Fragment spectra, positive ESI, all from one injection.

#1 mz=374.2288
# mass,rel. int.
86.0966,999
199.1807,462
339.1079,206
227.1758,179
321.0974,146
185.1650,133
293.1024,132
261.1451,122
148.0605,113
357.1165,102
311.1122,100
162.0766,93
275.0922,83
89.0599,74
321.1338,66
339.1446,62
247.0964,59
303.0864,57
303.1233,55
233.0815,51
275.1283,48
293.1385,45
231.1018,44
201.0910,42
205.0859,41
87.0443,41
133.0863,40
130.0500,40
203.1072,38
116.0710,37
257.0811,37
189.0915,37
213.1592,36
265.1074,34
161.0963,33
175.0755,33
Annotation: C17H32N3O6+; most likely C17H31N3O6 as [M+H]+. No structure assigned. RT = 3.2 min.
Fragment ions: 261.1451 = C11H21N2O5+ loss of C6H11NO; 231.1018 = C14H15O3+ loss of C3H17N3O3; 227.1758 = C12H23N2O2+ loss of C5H9NO4; 205.0859 = C12H13O3+ loss of C5H19N3O3; 201.0910 = C13H13O2+ loss of C4H19N3O4; 199.1807 = C11H23N2O+ loss of C6H9NO5; 185.1650 = C10H21N2O+ loss of C7H11NO5; 162.0766 = C6H12NO4+; 148.0605 = C5H10NO4+; 89.0599 = C4H9O2+; 87.0443 = C4H7O2+; 86.0966 = C5H12N+
Chance of each structure for C17H31N3O6 [M+H]+: Leu-Leu-Glu, CC(C)CC(N)C(=O)NC(CC(C)C)C(=O)NC(CCC(=O)O)C(=O)O 29%; Ile-Ile-Glu, CCC(C)C(N)C(=O)NC(C(=O)NC(CCC(=O)O)C(=O)O)C(C)CC 13%; Leu-Ile-Glu, CCC(C)C(NC(=O)C(N)CC(C)C)C(=O)NC(CCC(=O)O)C(=O)O 10%; Ile-Leu-Glu, CCC(C)C(N)C(=O)NC(CC(C)C)C(=O)NC(CCC(=O)O)C(=O)O 7%; not listed 41%

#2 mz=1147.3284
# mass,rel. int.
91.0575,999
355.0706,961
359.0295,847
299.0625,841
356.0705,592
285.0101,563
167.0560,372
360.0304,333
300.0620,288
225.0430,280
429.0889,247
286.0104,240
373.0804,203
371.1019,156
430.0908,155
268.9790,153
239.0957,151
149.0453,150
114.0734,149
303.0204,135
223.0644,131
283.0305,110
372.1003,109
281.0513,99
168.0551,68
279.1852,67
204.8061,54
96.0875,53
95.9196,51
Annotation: Likely siloxane background ion. RT = 12.9 min

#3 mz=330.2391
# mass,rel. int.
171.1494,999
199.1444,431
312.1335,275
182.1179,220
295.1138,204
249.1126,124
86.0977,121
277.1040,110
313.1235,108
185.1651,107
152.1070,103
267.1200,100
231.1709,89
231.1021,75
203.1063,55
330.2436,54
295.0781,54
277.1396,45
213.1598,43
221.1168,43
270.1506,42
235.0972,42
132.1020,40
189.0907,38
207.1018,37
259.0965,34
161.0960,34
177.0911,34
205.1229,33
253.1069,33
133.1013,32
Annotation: Tentative composition C16H32N3O4+. This spectrum alone may not be enough to confirm it. RT = 4.0 min.
Fragment ions: 231.1709 = C11H23N2O3+ loss of C5H9NO; 213.1598 = C11H21N2O2+ loss of C5H11NO2; 199.1444 = C10H19N2O2+ loss of C6H13NO2; 185.1651 = C10H21N2O+ loss of C6H11NO3; 182.1179 = C10H16NO2+ loss of C6H16N2O2; 171.1494 = C9H19N2O+ loss of C7H13NO3; 152.1070 = C9H14NO+ loss of C7H18N2O3

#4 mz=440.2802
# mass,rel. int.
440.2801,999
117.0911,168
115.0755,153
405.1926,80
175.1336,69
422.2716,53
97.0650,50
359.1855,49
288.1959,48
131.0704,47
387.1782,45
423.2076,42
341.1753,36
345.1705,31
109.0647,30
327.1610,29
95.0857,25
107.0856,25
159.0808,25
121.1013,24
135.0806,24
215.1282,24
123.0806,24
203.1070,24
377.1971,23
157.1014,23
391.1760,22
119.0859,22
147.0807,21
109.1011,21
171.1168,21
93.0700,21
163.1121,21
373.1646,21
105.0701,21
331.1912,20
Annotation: Tentative composition C27H38NO4+. RT = 7.1 min.
Fragment ions: 440.2801 = precursor; 341.1753 = C21H25O4+ loss of C6H13N; 331.1912 = C20H27O4+ loss of C7H11N; 288.1959 = C18H26NO2+ loss of C9H12O2; 215.1282 = C11H19O4+; 203.1070 = C13H15O2+; 175.1336 = C9H19O3+; 171.1168 = C13H15+; 163.1121 = C11H15O+; 159.0808 = C11H11O+; 157.1014 = C12H13+; 147.0807 = C10H11O+; 135.0806 = C9H11O+; 131.0704 = C6H11O3+; 123.0806 = C8H11O+; 121.1013 = C9H13+; 119.0859 = C9H11+; 117.0911 = C6H13O2+; 115.0755 = C6H11O2+; 109.1011 = C8H13+; 109.0647 = C7H9O+; 107.0856 = C8H11+; 105.0701 = C8H9+; 97.0650 = C6H9O+; 95.0857 = C7H11+; 93.0700 = C7H9+

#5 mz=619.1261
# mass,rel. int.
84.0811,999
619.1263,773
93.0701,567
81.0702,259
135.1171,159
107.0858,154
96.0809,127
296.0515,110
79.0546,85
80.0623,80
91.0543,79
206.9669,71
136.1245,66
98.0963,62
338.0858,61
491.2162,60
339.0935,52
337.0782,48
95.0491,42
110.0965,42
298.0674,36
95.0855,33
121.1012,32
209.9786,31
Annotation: Small ions: 135.1171 C10H15+, 107.0858 C8H11+, 98.0963 C6H12N+, 96.0809 C6H10N+, 93.0701 C7H9+, 91.0543 C7H7+, 84.0811 C5H10N+, 81.0702 C6H9+, 79.0546 C6H7+. RT = 7.7 min

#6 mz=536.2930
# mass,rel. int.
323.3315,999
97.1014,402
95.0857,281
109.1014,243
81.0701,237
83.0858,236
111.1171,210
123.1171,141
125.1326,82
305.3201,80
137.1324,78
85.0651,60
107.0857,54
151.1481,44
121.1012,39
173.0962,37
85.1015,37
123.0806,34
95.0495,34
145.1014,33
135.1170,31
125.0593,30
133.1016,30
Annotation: Small ions: 137.1324 C10H17+, 125.1326 C9H17+, 123.1171 C9H15+, 111.1171 C8H15+, 109.1014 C8H13+, 107.0857 C8H11+, 97.1014 C7H13+, 95.0857 C7H11+, 85.0651 C5H9O+, 83.0858 C6H11+, 81.0701 C6H9+. RT = 8.7 min

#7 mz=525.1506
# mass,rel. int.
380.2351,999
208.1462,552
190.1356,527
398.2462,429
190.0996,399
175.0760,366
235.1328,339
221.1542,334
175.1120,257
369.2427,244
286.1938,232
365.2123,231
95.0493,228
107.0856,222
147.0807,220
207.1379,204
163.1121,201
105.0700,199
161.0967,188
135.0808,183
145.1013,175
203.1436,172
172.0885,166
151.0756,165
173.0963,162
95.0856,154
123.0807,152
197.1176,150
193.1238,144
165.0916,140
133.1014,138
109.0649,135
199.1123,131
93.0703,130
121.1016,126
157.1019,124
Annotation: Small ions: 165.0916 C10H13O2+, 163.1121 C11H15O+, 157.1019 C12H13+, 151.0756 C9H11O2+, 145.1013 C11H13+, 135.0808 C9H11O+, 133.1014 C10H13+, 123.0807 C8H11O+, 121.1016 C9H13+, 109.0649 C7H9O+, 107.0856 C8H11+, 105.0700 C8H9+, 95.0856 C7H11+, 95.0493 C6H7O+, 93.0703 C7H9+. RT = 10.5 min

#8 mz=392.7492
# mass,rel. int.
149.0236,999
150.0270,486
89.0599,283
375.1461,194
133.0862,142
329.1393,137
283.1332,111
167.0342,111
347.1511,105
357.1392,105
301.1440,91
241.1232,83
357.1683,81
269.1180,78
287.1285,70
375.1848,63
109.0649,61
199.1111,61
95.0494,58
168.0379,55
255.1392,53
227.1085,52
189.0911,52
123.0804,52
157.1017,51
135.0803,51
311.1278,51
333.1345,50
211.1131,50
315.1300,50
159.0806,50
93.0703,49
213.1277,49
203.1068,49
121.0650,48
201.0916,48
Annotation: Small ions: 157.1017 C12H13+, 135.0803 C9H11O+, 133.0862 C6H13O3+, 123.0804 C8H11O+, 109.0649 C7H9O+, 95.0494 C6H7O+, 89.0599 C4H9O2+. RT = 5.1 min

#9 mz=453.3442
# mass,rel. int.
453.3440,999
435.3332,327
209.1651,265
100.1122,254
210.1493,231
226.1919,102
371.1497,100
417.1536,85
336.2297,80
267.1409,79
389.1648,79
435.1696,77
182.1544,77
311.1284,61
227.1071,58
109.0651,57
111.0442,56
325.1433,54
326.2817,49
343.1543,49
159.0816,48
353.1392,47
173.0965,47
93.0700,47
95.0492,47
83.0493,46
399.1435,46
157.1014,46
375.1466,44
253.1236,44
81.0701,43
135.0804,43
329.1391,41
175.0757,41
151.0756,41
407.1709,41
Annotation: The ion is C24H45N4O4+. A better scan would help confirm this. RT = 4.7 min.
Fragment ions: 453.3440 = precursor; 435.3332 = C24H43N4O3+ loss of H2O; 227.1071 = C15H15O2+; 226.1919 = C12H24N3O+; 210.1493 = C12H20NO2+; 209.1651 = C12H21N2O+; 182.1544 = C11H20NO+; 175.0757 = C11H11O2+; 173.0965 = C12H13O+; 159.0816 = C11H11O+; 157.1014 = C12H13+; 151.0756 = C9H11O2+; 135.0804 = C9H11O+; 111.0442 = C6H7O2+; 109.0651 = C7H9O+; 100.1122 = C6H14N+; 95.0492 = C6H7O+; 93.0700 = C7H9+; 83.0493 = C5H7O+; 81.0701 = C6H9+

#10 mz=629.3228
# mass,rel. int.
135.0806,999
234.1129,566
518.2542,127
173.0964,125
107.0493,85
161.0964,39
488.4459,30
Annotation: C37H45N2O7+; most likely C37H41NO7 as [M+NH4]+. No structure assigned. RT = 10.1 min.
Fragment ions: 518.2542 = C31H36NO6+ loss of C6H9NO; 234.1129 = C13H16NO3+; 173.0964 = C12H13O+; 135.0806 = C9H11O+; 107.0493 = C7H7O+
Chance of each structure for C37H41NO7 [M+NH4]+: CC(C)(c1ccc(O)cc1)c1ccc(OCC(O)COc2ccc(C(C)(C)c3ccc(OCC4CNC(=O)O4)cc3)cc2)cc1 (in silico) 19%; not listed 81%

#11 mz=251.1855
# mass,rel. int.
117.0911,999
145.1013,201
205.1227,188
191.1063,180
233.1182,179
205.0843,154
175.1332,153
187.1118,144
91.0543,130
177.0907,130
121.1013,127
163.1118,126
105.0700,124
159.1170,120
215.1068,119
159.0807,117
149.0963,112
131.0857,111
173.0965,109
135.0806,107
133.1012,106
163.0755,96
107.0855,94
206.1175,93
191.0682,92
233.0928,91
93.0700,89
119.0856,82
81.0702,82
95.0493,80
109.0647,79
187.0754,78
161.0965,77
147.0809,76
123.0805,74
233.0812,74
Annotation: Small ions: 117.0911 C6H13O2+. Formula candidates: C12H27O5+, score 0.14. RT = 4.5 min

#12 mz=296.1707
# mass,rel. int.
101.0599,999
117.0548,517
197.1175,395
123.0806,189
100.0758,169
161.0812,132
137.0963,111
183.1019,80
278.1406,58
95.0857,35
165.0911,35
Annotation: C12H26NO7+; most likely C12H22O7 as [M+NH4]+. No structure assigned. RT = 5.3 min.
Fragment ions: 197.1175 = C11H17O3+ loss of CH9NO4; 183.1019 = C10H15O3+ loss of C2H11NO4; 161.0812 = C7H13O4+ loss of C5H13NO3; 137.0963 = C9H13O+ loss of C3H13NO6; 123.0806 = C8H11O+ loss of C4H15NO6; 117.0548 = C5H9O3+ loss of C7H17NO4; 101.0599 = C5H9O2+ loss of C7H17NO5

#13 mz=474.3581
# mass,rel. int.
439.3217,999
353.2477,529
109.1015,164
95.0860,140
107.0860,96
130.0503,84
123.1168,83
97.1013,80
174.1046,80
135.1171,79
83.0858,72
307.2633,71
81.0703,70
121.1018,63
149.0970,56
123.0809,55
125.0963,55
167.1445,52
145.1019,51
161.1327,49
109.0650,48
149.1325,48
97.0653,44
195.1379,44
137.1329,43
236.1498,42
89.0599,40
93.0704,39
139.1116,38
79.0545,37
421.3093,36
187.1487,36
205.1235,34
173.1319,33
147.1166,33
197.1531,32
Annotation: C29H48NO4+; most likely C29H44O4 as [M+NH4]+. No structure assigned. RT = 11.2 min.
Fragment ions: 439.3217 = C29H43O3+ loss of H2O + NH3; 307.2633 = C20H35O2+ loss of C9H13NO2; 195.1379 = C12H19O2+; 161.1327 = C12H17+; 149.1325 = C11H17+; 149.0970 = C10H13O+; 145.1019 = C11H13+; 137.1329 = C10H17+; 135.1171 = C10H15+; 125.0963 = C8H13O+; 123.1168 = C9H15+; 123.0809 = C8H11O+; 121.1018 = C9H13+; 109.1015 = C8H13+; 109.0650 = C7H9O+; 107.0860 = C8H11+; 97.1013 = C7H13+; 97.0653 = C6H9O+; 95.0860 = C7H11+; 83.0858 = C6H11+; 81.0703 = C6H9+

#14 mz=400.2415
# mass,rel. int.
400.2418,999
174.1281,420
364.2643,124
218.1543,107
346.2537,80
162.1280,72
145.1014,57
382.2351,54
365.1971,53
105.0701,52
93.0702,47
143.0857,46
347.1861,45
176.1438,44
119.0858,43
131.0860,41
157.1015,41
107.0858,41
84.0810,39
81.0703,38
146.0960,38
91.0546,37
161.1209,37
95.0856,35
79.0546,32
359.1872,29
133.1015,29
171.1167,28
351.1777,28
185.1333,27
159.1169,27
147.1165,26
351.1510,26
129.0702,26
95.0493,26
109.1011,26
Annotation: Mass differences fit HCl to 364.2643. Small ions: 174.1281 C12H16N+, 171.1167 C13H15+, 162.1280 C11H16N+, 159.1169 C12H15+, 157.1015 C12H13+, 145.1014 C11H13+, 143.0857 C11H11+, 133.1015 C10H13+, 131.0860 C10H11+, 129.0702 C10H9+, 119.0858 C9H11+, 109.1011 C8H13+, 107.0858 C8H11+, 105.0701 C8H9+, 95.0856 C7H11+, 95.0493 C6H7O+, 93.0702 C7H9+, 91.0546 C7H7+, 84.0810 C5H10N+, 81.0703 C6H9+, 79.0546 C6H7+. Formula candidates: C25H35ClNO+, score 0.13. RT = 7.5 min

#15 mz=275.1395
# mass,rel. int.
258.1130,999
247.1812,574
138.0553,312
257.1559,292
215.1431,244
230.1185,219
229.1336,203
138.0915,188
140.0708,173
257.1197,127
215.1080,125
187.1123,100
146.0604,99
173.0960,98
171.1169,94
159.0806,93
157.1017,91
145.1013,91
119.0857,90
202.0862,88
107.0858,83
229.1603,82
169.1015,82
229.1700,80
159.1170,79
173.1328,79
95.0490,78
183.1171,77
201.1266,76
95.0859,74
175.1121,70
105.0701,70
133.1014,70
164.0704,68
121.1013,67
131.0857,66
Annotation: C15H19N2O3+; most likely C15H18N2O3 as [M+H]+. No structure assigned. RT = 7.3 min.
Fragment ions: 258.1130 = C15H16NO3+ loss of NH3; 230.1185 = C14H16NO2+ loss of CH3NO; 229.1336 = C14H17N2O+ loss of CH2O2; 202.0862 = C12H12NO2+ loss of C3H7NO; 187.1123 = C13H15O+ loss of C2H4N2O2; 183.1171 = C14H15+ loss of CH4N2O3; 175.1121 = C12H15O+ loss of C3H4N2O2; 173.1328 = C13H17+ loss of C2H2N2O3; 173.0960 = C12H13O+ loss of C3H6N2O2; 171.1169 = C13H15+ loss of C2H4N2O3; 169.1015 = C13H13+ loss of C2H6N2O3; 164.0704 = C9H10NO2+ loss of C6H9NO; 159.1170 = C12H15+ loss of C3H4N2O3; 159.0806 = C11H11O+ loss of C4H8N2O2; 157.1017 = C12H13+ loss of C3H6N2O3; 146.0604 = C9H8NO+ loss of C6H11NO2; 145.1013 = C11H13+ loss of C4H6N2O3; 140.0708 = C7H10NO2+ loss of C8H9NO; 138.0915 = C8H12NO+ loss of C7H7NO2; 138.0553 = C7H8NO2+ loss of C8H11NO; 133.1014 = C10H13+ loss of C5H6N2O3; 131.0857 = C10H11+ loss of C5H8N2O3; 121.1013 = C9H13+ loss of C6H6N2O3; 119.0857 = C9H11+ loss of C6H8N2O3; 107.0858 = C8H11+ loss of C7H8N2O3; 105.0701 = C8H9+ loss of C7H10N2O3; 95.0859 = C7H11+ loss of C8H8N2O3; 95.0490 = C6H7O+ loss of C9H12N2O2

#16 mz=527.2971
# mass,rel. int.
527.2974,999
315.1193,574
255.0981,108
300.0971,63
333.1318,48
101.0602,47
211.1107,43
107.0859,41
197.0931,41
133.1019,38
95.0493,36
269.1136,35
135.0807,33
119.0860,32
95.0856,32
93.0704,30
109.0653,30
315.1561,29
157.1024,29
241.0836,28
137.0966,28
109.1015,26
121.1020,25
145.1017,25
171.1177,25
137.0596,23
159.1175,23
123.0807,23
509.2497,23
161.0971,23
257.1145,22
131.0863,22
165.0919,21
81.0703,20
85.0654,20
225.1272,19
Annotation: Small ions: 135.0807 C9H11O+, 133.1019 C10H13+, 119.0860 C9H11+, 109.0653 C7H9O+, 107.0859 C8H11+, 101.0602 C5H9O2+, 95.0856 C7H11+, 95.0493 C6H7O+, 93.0704 C7H9+. RT = 8.8 min

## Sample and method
Source given for the study: environmental samples
Mass spectrometer: Q Exactive
Sample: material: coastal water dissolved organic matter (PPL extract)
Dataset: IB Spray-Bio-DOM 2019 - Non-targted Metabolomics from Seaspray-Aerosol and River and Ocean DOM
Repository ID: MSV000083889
